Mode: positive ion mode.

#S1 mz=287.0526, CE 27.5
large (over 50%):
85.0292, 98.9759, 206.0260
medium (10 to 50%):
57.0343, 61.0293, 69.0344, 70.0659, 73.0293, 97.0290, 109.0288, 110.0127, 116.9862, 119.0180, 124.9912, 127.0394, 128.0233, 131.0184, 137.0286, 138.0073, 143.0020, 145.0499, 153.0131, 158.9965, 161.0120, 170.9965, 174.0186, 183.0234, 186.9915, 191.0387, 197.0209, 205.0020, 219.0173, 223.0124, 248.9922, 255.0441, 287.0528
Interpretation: By mass alone: 145.0499 C6H9O4+, 127.0394 C6H7O3+, 109.0288 C6H5O2+, 97.0290 C5H5O2+.

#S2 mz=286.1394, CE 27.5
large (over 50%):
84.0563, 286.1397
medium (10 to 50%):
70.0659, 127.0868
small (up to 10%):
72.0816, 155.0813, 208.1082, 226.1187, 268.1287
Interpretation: Candidate ion formulas, none certain: C12H20N3O5+, score 0.85. If right, neutral C12H19N3O5, [M+H]+. Assuming C12H20N3O5+: assigned ions: 268.1287 C12H18N3O4+, 226.1187 C10H16N3O3+, 208.1082 C10H14N3O2+, 155.0813 C7H11N2O2+, 127.0868 C6H11N2O+, 84.0563 C3H6N3+, 70.0659 C4H8N+.

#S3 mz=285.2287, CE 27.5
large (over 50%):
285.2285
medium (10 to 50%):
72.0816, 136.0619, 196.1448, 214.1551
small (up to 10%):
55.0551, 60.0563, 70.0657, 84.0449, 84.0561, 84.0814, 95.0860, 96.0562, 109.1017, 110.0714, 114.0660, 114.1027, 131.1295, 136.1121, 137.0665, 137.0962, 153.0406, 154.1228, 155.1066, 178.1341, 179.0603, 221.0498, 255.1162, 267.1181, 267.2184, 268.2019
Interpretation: Ion C14H29N4O2+, likely [M+H]+ of C14H28N4O2; structure open. (p = 0.80).
Peak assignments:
  285.2285: C14H29N4O2+ (precursor)
  268.2019: C14H26N3O2+ (loss of NH3)
  267.2184: C14H27N4O+ (loss of H2O)
  214.1551: C10H20N3O2+ (loss of C4H9N)
  196.1448: C10H18N3O+ (loss of C4H11NO)
  155.1066: C9H15O2+
  137.0962: C9H13O+
  136.1121: C9H14N+
  131.1295: C5H15N4+
  114.1027: C5H12N3+
  96.0562: C4H6N3+
  84.0814: C5H10N+
  84.0561: C3H6N3+
  72.0816: C4H10N+
  70.0657: C4H8N+

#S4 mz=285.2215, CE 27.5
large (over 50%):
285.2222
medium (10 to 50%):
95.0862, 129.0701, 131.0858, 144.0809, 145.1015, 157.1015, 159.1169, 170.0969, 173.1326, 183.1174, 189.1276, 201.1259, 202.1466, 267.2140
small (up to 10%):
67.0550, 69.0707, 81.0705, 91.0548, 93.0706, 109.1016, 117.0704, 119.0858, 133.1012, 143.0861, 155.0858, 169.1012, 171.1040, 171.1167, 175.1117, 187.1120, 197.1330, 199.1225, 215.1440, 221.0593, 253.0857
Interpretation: Composition C20H29O+; not identified further. (p = 1.00).
Peak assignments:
  285.2222: C20H29O+ (precursor)
  215.1440: C15H19O+ (loss of C5H10)
  197.1330: C15H17+ (loss of C5H12O)
  189.1276: C13H17O+ (loss of C7H12)
  187.1120: C13H15O+ (loss of C7H14)
  183.1174: C14H15+
  175.1117: C12H15O+
  173.1326: C13H17+
  171.1167: C13H15+
  169.1012: C13H13+
  159.1169: C12H15+
  157.1015: C12H13+
  155.0858: C12H11+
  145.1015: C11H13+
  143.0861: C11H11+
  133.1012: C10H13+
  131.0858: C10H11+
  129.0701: C10H9+
  119.0858: C9H11+
  117.0704: C9H9+
  109.1016: C8H13+
  95.0862: C7H11+
  93.0706: C7H9+
  91.0548: C7H7+
  81.0705: C6H9+
  69.0707: C5H9+
  67.0550: C5H7+
Possible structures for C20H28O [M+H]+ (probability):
  Dehydroabietal, CC(C)c1ccc2c(c1)CCC1C(C)(C=O)CCCC21C (0.14)
  CC12CCC3C(C4CC4C4=CCCCC43C)C1CCC2=O (0.11)
  other (0.75)

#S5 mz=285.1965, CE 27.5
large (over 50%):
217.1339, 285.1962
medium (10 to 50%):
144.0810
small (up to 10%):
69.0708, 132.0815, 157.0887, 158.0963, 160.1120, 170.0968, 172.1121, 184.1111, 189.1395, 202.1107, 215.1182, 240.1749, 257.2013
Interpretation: Ion C18H25N2O+, likely [M+H]+ of C18H24N2O; structure open. (p = 0.88).
Peak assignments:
  285.1962: C18H25N2O+ (precursor)
  257.2013: C17H25N2+ (loss of CO)
  240.1749: C17H22N+ (loss of CH3NO)
  217.1339: C13H17N2O+ (loss of C5H8)
  189.1395: C12H17N2+ (loss of C6H8O)
  172.1121: C12H14N+
  158.0963: C11H12N+
  157.0887: C11H11N+•
  144.0810: C10H10N+
  69.0708: C5H9+

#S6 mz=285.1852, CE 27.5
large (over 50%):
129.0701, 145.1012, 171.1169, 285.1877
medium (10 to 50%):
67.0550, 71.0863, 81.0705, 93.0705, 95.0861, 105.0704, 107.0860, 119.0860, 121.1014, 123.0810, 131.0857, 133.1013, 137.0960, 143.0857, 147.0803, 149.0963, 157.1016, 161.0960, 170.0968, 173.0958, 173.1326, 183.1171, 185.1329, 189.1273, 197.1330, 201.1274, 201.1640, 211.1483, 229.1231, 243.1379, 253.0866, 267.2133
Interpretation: Tentative composition C19H25O2+. (p = 0.73).
Peak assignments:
  285.1877: C19H25O2+ (precursor)
  243.1379: C16H19O2+ (loss of C3H6)
  229.1231: C15H17O2+ (loss of C4H8)
  211.1483: C16H19+ (loss of C3H6O2)
  201.1640: C15H21+ (loss of C4H4O2)
  201.1274: C14H17O+ (loss of C5H8O)
  197.1330: C15H17+ (loss of C4H8O2)
  189.1273: C13H17O+ (loss of C6H8O)
  185.1329: C14H17+
  183.1171: C14H15+
  173.1326: C13H17+
  173.0958: C12H13O+
  171.1169: C13H15+
  161.0960: C11H13O+
  157.1016: C12H13+
  149.0963: C10H13O+
  147.0803: C10H11O+
  145.1012: C11H13+
  143.0857: C11H11+
  137.0960: C9H13O+
  133.1013: C10H13+
  131.0857: C10H11+
  129.0701: C10H9+
  123.0810: C8H11O+
  121.1014: C9H13+
  119.0860: C9H11+
  107.0860: C8H11+
  105.0704: C8H9+
  95.0861: C7H11+
  93.0705: C7H9+
  81.0705: C6H9+
  71.0863: C5H11+
  67.0550: C5H7+

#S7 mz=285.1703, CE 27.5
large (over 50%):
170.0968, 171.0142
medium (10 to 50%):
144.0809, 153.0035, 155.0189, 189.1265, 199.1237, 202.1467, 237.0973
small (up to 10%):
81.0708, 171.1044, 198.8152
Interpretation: By mass alone: 170.0968 C12H12N+, 144.0809 C10H10N+.

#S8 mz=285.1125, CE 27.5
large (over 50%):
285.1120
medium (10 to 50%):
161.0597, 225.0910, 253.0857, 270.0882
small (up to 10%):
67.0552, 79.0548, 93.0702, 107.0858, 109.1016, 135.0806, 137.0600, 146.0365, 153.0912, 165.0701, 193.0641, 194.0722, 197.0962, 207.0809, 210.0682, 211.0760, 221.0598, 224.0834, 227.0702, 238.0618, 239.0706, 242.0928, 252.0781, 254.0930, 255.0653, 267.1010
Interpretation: Tentatively guaiacyl chalcone, COc1cc(C=CC(O)c2ccc(O)c(OC)c2)ccc1O (C17H18O5, [M+H-H2O]+). (p = 0.50).
Peak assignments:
  285.1120: C17H17O4+ (precursor)
  270.0882: C16H14O4+•
  255.0653: C15H11O4+ (loss of C2H6)
  253.0857: C16H13O3+ (loss of CH4O)
  227.0702: C14H11O3+ (loss of C3H6O)
  225.0910: C15H13O2+ (loss of C2H4O2)
  224.0834: C15H12O2+•
  221.0598: C15H9O2+ (loss of C2H8O2)
  210.0682: C14H10O2+•
  207.0809: C15H11O+ (loss of C2H6O3)
  197.0962: C14H13O+ (loss of C3H4O3)
  165.0701: C13H9+
  161.0597: C10H9O2+
  153.0912: C9H13O2+
  135.0806: C9H11O+
  107.0858: C8H11+
  93.0702: C7H9+
  67.0552: C5H7+
Possible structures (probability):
  guaiacyl chalcone, COc1cc(C=CC(O)c2ccc(O)c(OC)c2)ccc1O as [M+H-H2O]+ (0.50)
  COc1cc(C=C=Cc2ccc(O)c(OC)c2)ccc1O as [M+H]+ (0.04)
  other (0.46)

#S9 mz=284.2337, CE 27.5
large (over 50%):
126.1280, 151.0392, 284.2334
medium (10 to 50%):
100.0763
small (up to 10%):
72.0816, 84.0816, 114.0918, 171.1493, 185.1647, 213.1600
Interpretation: By mass alone: 126.1280 C8H16N+, 114.0918 C6H12NO+, 100.0763 C5H10NO+.

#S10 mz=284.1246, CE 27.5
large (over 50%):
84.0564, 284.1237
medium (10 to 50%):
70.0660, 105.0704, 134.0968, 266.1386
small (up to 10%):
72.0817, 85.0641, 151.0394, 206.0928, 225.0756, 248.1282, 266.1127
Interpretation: By mass alone: 134.0968 C9H12N+, 105.0704 C8H9+.

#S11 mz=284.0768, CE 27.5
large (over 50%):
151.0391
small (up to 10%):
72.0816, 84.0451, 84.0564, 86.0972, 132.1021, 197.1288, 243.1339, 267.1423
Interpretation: Tentative composition C12H14NO7+. (p = 0.64).
Peak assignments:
  151.0391: C8H7O3+
  72.0816: C4H10N+

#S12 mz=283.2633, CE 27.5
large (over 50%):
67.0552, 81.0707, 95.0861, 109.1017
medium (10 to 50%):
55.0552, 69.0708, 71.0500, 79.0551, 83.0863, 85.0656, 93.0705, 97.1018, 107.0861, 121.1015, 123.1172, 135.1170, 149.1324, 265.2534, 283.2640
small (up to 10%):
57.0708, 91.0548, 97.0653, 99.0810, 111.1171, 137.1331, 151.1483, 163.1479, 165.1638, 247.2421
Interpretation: Ion C18H35O2+, likely [M+H]+ of C18H34O2; structure open. (p = 0.79).
Peak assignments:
  283.2640: C18H35O2+ (precursor)
  265.2534: C18H33O+ (loss of H2O)
  247.2421: C18H31+ (loss of 2 H2O)
  151.1483: C11H19+
  149.1324: C11H17+
  137.1331: C10H17+
  135.1170: C10H15+
  123.1172: C9H15+
  121.1015: C9H13+
  111.1171: C8H15+
  109.1017: C8H13+
  107.0861: C8H11+
  97.1018: C7H13+
  95.0861: C7H11+
  93.0705: C7H9+
  85.0656: C5H9O+
  83.0863: C6H11+
  81.0707: C6H9+
  79.0551: C6H7+
  71.0500: C4H7O+
  69.0708: C5H9+
  67.0552: C5H7+
  57.0708: C4H9+
  55.0552: C4H7+

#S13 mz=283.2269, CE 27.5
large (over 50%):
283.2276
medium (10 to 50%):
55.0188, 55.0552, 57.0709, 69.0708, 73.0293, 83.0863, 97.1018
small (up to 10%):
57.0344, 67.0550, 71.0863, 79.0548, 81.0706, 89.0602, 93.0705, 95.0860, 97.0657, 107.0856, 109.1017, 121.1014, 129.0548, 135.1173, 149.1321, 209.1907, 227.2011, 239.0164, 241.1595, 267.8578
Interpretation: A weak lead: MG 14:1, C17H32O4, [M+H-H2O]+. (p = 0.63).
Peak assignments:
  283.2276: C17H31O3+ (precursor)
  227.2011: C14H27O2+ (loss of C3H4O)
  209.1907: C14H25O+ (loss of C3H6O2)
  149.1321: C11H17+
  135.1173: C10H15+
  129.0548: C6H9O3+
  121.1014: C9H13+
  109.1017: C8H13+
  107.0856: C8H11+
  97.1018: C7H13+
  97.0657: C6H9O+
  95.0860: C7H11+
  93.0705: C7H9+
  83.0863: C6H11+
  81.0706: C6H9+
  79.0548: C6H7+
  73.0293: C3H5O2+
  71.0863: C5H11+
  69.0708: C5H9+
  67.0550: C5H7+
  57.0709: C4H9+
  57.0344: C3H5O+
  55.0552: C4H7+
  55.0188: C3H3O+

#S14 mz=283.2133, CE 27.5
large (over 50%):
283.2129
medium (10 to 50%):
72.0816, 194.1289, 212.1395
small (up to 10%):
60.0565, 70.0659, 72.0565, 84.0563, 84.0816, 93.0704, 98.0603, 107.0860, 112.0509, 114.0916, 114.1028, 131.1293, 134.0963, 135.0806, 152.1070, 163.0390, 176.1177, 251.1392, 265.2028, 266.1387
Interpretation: Ion C14H27N4O2+, likely [M+H]+ of C14H26N4O2; structure open. (p = 0.81).
Peak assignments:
  283.2129: C14H27N4O2+ (precursor)
  265.2028: C14H25N4O+ (loss of H2O)
  212.1395: C10H18N3O2+ (loss of C4H9N)
  194.1289: C10H16N3O+ (loss of C4H11NO)
  152.1070: C9H14NO+
  135.0806: C9H11O+
  134.0963: C9H12N+
  131.1293: C5H15N4+
  114.1028: C5H12N3+
  107.0860: C8H11+
  84.0816: C5H10N+
  84.0563: C3H6N3+
  72.0816: C4H10N+
  70.0659: C4H8N+

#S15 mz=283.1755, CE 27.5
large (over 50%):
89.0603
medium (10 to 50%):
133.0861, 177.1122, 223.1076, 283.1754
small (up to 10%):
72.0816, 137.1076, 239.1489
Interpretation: [M+H]+ of C12H26O7, probably Hexaethylene glycol, OCCOCCOCCOCCOCCOCCO. Likely class: Organooxygen compounds. (p = 0.81).
Peak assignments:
  283.1754: C12H27O7+ (precursor)
  177.1122: C8H17O4+ from *CCOCCOCCOCCO
  133.0861: C6H13O3+ from *CCOCCOCCO
  89.0603: C4H9O2+ from *CCOCCO
Possible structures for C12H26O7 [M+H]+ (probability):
  Hexaethylene glycol, OCCOCCOCCOCCOCCOCCO (0.81)
  other (0.19)

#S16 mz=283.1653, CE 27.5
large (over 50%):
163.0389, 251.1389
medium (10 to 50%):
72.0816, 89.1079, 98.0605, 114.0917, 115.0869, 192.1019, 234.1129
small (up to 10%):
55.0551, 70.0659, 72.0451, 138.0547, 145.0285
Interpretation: Neutral losses: CH4O to 251.1389, C3H9NO2 to 192.1019. By mass alone: 115.0869 C5H11N2O+, 114.0917 C6H12NO+, 98.0605 C5H8NO+, 89.1079 C4H13N2+.

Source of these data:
Source given for the study: Selaginella moellendorffii
MS platform: Q Exactive
Study: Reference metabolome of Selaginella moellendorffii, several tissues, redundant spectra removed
